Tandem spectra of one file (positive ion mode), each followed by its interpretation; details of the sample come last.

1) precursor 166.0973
1) 124.087 : 100.0 (C6H10N3+ (C2H2O lost))
2) 166.097 : 34.7 (C8H12N3O+ precursor)
3) 84.960 : 16.4
4) 125.071 : 8.8 (C6H9N2O+ (C2H3N lost))
5) 125.090 : 6.5
6) 125.082 : 6.4
7) 83.061 : 6.1 (C4H7N2+ (C4H5NO lost))
8) 148.087 : 5.3 (C8H10N3+ (H2O lost))
9) 84.044 : 3.8
10) 102.970 : 3.0
11) 59.061 : 2.4
12) 85.040 : 2.2
13) 107.060 : 2.1
Likely formula C8H11N3O ([M+H]+, ion C8H12N3O+). Estimated probability 0.87. Retention time: 312 s.
Possible structures for C8H11N3O [M+H]+ (probability): 8% N-(2,4-diaminophenyl)acetamide, CC(=O)Nc1ccc(N)cc1N | 5% CC(=O)Nc1cnc(C)nc1C (in silico) | 3% N-(2,5-dimethylpyrimidin-4-yl)acetamide, CC(=O)Nc1nc(C)ncc1C (in silico) | 84% other

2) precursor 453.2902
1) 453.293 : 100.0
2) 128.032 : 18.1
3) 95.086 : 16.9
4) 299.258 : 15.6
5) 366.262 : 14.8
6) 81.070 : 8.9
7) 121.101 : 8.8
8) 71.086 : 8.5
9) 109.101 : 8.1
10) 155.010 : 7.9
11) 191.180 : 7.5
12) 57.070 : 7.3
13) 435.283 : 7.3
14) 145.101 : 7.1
Fragments with one fitting formula: 145.101 C11H13+, 121.101 C9H13+, 109.101 C8H13+, 95.086 C7H11+, 81.070 C6H9+, 71.086 C5H11+, 57.070 C4H9+. Retention time: 312 s.

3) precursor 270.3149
1) 270.315 : 100.0 (C18H40N+ precursor)
2) 57.070 : 38.2 (C4H9+)
3) 71.086 : 34.7 (C5H11+)
4) 85.101 : 21.8 (C6H13+)
5) 70.065 : 15.9
6) 95.085 : 15.4
7) 252.232 : 12.8
8) 81.070 : 12.5
9) 109.101 : 12.2
10) 69.070 : 10.6 (C5H9+)
11) 83.086 : 10.0 (C6H11+)
12) 88.075 : 9.0
13) 97.101 : 7.3 (C7H13+)
14) 85.065 : 6.8
Ion formula C18H40N+; adduct and structure open. Estimated probability 1.00. Retention time: 312 s.
Possible structures for C18H39N [M+H]+ (probability): 20% Octadecylamine, CCCCCCCCCCCCCCCCCCN | 80% other

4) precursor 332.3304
1) 332.331 : 100.0 (C23H42N+ precursor)
2) 91.054 : 49.0 (C7H7+)
3) 240.268 : 27.7 (C16H34N+ (C7H8 lost))
4) 58.066 : 17.9 (C3H8N+)
5) 241.271 : 4.5
6) 95.086 : 4.3 (C7H11+)
7) 109.101 : 4.2 (C8H13+)
8) 81.070 : 3.9 (C6H9+)
9) 92.057 : 3.2
10) 69.070 : 1.8
11) 57.070 : 1.5
12) 55.055 : 1.5
13) 313.326 : 1.5
14) 71.086 : 1.4
Likely Benzyl-dimethyl-tetradecylammonium, CCCCCCCCCCCCCC[N+](C)(C)Cc1ccccc1 or a close isomer (C23H42N, [M]+). Likely class: Benzene and substituted derivatives. Estimated probability 0.80. Retention time: 313 s.
Possible structures for C23H42N [M]+ (probability): 80% Benzyl-dimethyl-tetradecylammonium, CCCCCCCCCCCCCC[N+](C)(C)Cc1ccccc1 | 20% other

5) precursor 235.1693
1) 235.169 : 100.0 (C15H23O2+ precursor)
2) 179.107 : 24.5 (C11H15O2+ (piece *c1cc(C=O)cc(C(C)(C)C)c1O))
3) 57.070 : 18.1 (C4H9+ (piece *C(C)(C)C))
4) 180.110 : 2.6
5) 123.044 : 1.3 (C7H7O2+)
6) 193.930 : 1.0
7) 177.054 : 0.6
[M+H]+ of C15H22O2, probably 3,5-Ditert-butyl-4-hydroxybenzaldehyde, CC(C)(C)c1cc(C=O)cc(C(C)(C)C)c1O. Estimated probability 0.88. Retention time: 313 s.
Possible structures for C15H22O2 [M+H]+ (probability): 88% 3,5-Ditert-butyl-4-hydroxybenzaldehyde, CC(C)(C)c1cc(C=O)cc(C(C)(C)C)c1O | 6% 3,5-Di-tert-butylsalicylaldehyde, CC(C)(C)c1cc(C=O)c(O)c(C(C)(C)C)c1 | 6% other

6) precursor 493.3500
1) 165.091 : 100.0 (C10H13O2+)
2) 81.070 : 22.7 (C6H9+)
3) 95.086 : 19.8 (C7H11+)
4) 109.101 : 19.4 (C8H13+)
5) 423.324 : 19.2
6) 69.070 : 15.9 (C5H9+)
7) 107.086 : 15.6 (C8H11+)
8) 205.122 : 14.1 (C13H17O2+)
9) 123.117 : 13.7 (C9H15+)
10) 93.070 : 12.7 (C7H9+)
11) 135.117 : 11.8 (C10H15+)
12) 121.101 : 11.6 (C9H13+)
13) 83.086 : 10.4 (C6H11+)
14) 177.091 : 10.0 (C11H13O2+)
Ion formula probably C29H49O6+. This ion alone may not settle the call. Estimated probability 0.59. Retention time: 313 s.

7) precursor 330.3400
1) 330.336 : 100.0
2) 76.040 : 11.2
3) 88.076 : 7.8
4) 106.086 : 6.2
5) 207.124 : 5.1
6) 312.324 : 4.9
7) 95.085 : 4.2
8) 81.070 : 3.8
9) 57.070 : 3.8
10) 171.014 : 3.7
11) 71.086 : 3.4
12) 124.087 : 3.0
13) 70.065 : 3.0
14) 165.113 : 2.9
Fragments with one fitting formula: 106.086 C4H12NO2+, 95.085 C7H11+, 88.076 C4H10NO+, 81.070 C6H9+, 76.040 C2H6NO2+, 71.086 C5H11+, 70.065 C4H8N+, 57.070 C4H9+. Often a marker: 70.065 (proline immonium); isomers are possible. Retention time: 314 s.

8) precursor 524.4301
1) 165.091 : 100.0 (C10H13O2+)
2) 425.341 : 37.1 (C29H45O2+ (C2H13NO3 lost))
3) 205.122 : 17.7 (C13H17O2+)
4) 81.070 : 15.0 (C6H9+)
5) 95.085 : 15.0 (C7H11+)
6) 426.344 : 12.6
7) 443.351 : 12.3 (C29H47O3+ (C2H11NO2 lost))
8) 109.101 : 12.0 (C8H13+)
9) 69.070 : 10.5 (C5H9+)
10) 166.094 : 9.8
11) 137.132 : 9.5 (C10H17+)
12) 123.117 : 8.7 (C9H15+)
13) 184.073 : 8.1
14) 83.086 : 7.3 (C6H11+)
Likely formula C31H54O5 ([M+NH4]+, ion C31H58NO5+). Estimated probability 0.80. Retention time: 315 s.

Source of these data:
Organism or sample type: Mus musculus
Mass spectrometer: Q Exactive
Preparation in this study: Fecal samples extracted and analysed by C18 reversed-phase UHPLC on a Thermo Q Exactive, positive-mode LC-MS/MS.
This injection: strain: C57BL/6N; treatment: control (no sleep disruption); method: C18 RP UHPLC, Q Exactive, positive mode; medium: high-fat diet; material: feces; time: before sleep disruption; latitude and longitude as deposited: 42.06 N, 87.67 W
Project: ONR MouseStudy
Tags: Sleep Disruption
